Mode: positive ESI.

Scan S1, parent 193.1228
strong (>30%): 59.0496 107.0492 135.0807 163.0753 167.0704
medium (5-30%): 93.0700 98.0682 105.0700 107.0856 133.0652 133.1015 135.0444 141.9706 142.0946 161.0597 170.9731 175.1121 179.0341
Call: Ion C12H17O2+, likely [M+H]+ of C12H16O2; structure open. Retention time: 135 s.
Peaks:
  175.1121 C12H15O+
  163.0753 C10H11O2+
  135.0807 C9H11O+
  135.0444 C8H7O2+
  133.1015 C10H13+
  133.0652 C9H9O+
  107.0856 C8H11+
  107.0492 C7H7O+
  105.0700 C8H9+
  93.0700 C7H9+
  59.0496 C3H7O+

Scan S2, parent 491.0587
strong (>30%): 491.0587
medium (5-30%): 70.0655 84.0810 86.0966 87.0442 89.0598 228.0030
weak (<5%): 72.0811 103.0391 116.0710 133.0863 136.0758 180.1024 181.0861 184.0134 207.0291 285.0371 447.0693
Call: Mass differences fit CO2 to 447.0693. Small ions: 136.0758 C8H10NO+, 133.0863 C6H13O3+, 116.0710 C5H10NO2+, 103.0391 C4H7O3+, 89.0598 C4H9O2+, 87.0442 C4H7O2+, 86.0966 C5H12N+, 84.0810 C5H10N+, 72.0811 C4H10N+, 70.0655 C4H8N+. Possible markers: 133.0863 (polyethylene glycol unit), 89.0598 (polyethylene glycol unit), 86.0966 (leucine or isoleucine immonium). Candidate ion formulas, none certain: C12H21N4O13P2+ (97% of fragment height). Retention time: 155 s.

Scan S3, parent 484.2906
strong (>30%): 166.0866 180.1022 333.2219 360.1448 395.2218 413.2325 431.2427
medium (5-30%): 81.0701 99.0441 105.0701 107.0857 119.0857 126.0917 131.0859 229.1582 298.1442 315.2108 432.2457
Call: Best ion formula, uncertain: C25H42NO8+. Retention time: 207 s.
Peaks:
  431.2427 C25H35O6+
  413.2325 C25H33O5+
  395.2218 C25H31O4+
  333.2219 C24H29O+
  229.1582 C16H21O+
  180.1022 C10H14NO2+
  166.0866 C9H12NO2+
  131.0859 C10H11+
  119.0857 C9H11+
  107.0857 C8H11+
  105.0701 C8H9+
  99.0441 C5H7O2+
  81.0701 C6H9+

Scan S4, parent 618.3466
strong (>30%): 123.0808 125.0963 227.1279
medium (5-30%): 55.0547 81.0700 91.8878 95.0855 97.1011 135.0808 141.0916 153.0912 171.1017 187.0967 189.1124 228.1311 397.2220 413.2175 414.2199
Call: Small ions: 171.1017 C9H15O3+, 141.0916 C8H13O2+, 135.0808 C9H11O+, 125.0963 C8H13O+, 123.0808 C8H11O+, 97.1011 C7H13+, 95.0855 C7H11+, 81.0700 C6H9+, 55.0547 C4H7+. Candidate ion formulas, none certain: C30H52NO12+ (88% of fragment height). Retention time: 283 s.

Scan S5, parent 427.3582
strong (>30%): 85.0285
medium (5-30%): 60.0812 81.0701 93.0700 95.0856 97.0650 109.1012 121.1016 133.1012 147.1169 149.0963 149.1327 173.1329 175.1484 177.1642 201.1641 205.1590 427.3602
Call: Ion formula C29H47O2+; adduct and structure open. This scan alone may not settle the call. Retention time: 328 s.
Possible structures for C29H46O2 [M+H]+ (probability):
  Cholesta-3,5-dien-3-ol acetate, CC(=O)OC1=CC2=CCC3C(CCC4(C)C(C(C)CCCC(C)C)CCC34)C2(C)CC1, p=0.23
  other, p=0.77
Peaks:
  427.3602 C29H47O2+ (precursor)
  205.1590 C14H21O+
  201.1641 C15H21+
  177.1642 C13H21+
  175.1484 C13H19+
  173.1329 C13H17+
  149.1327 C11H17+
  149.0963 C10H13O+
  147.1169 C11H15+
  133.1012 C10H13+
  121.1016 C9H13+
  109.1012 C8H13+
  97.0650 C6H9O+
  95.0856 C7H11+
  93.0700 C7H9+
  85.0285 C4H5O2+
  81.0701 C6H9+

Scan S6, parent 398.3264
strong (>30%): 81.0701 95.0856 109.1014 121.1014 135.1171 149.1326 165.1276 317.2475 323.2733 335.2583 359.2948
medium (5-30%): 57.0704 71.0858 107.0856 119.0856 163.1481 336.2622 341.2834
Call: Ion C23H44NO4+, likely [M+NH4]+ of C23H40O4; structure open. Retention time: 346 s.
Peaks:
  335.2583 C21H35O3+
  317.2475 C21H33O2+
  165.1276 C11H17O+
  163.1481 C12H19+
  149.1326 C11H17+
  135.1171 C10H15+
  121.1014 C9H13+
  119.0856 C9H11+
  109.1014 C8H13+
  107.0856 C8H11+
  95.0856 C7H11+
  81.0701 C6H9+
  71.0858 C5H11+
  57.0704 C4H9+

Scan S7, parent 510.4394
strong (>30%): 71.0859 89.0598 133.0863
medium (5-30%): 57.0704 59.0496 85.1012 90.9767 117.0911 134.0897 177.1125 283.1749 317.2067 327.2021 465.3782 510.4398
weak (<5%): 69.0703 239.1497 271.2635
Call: [M+NH4]+ of C27H56O7; a weak lead is CCCCCCCCCCCCCCCOCCOCCOCCOCCOCCOCCO or something close to it. Likely class: Organooxygen compounds. Retention time: 365 s.
Possible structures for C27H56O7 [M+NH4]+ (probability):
  CCCCCCCCCCCCCCCOCCOCCOCCOCCOCCOCCO, p=0.62
  other, p=0.38
Peaks:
  510.4398 C27H60NO7+ (precursor)
  465.3782 C25H53O7+
  283.1749 C12H27O7+
  271.2635 C17H35O2+
  239.1497 C10H23O6+
  117.0911 C6H13O2+
  85.1012 C6H13+
  71.0859 C5H11+
  69.0703 C5H9+
  59.0496 C3H7O+
  57.0704 C4H9+

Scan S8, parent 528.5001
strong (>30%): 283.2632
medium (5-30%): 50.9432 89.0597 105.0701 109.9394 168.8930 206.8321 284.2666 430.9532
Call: Candidate ion formulas, none certain: C32H66NO4+ (49% of fragment height). Assuming C32H66NO4+: main product ions: 283.2632 C18H35O2+, 105.0701 C8H9+. Retention time: 426 s.
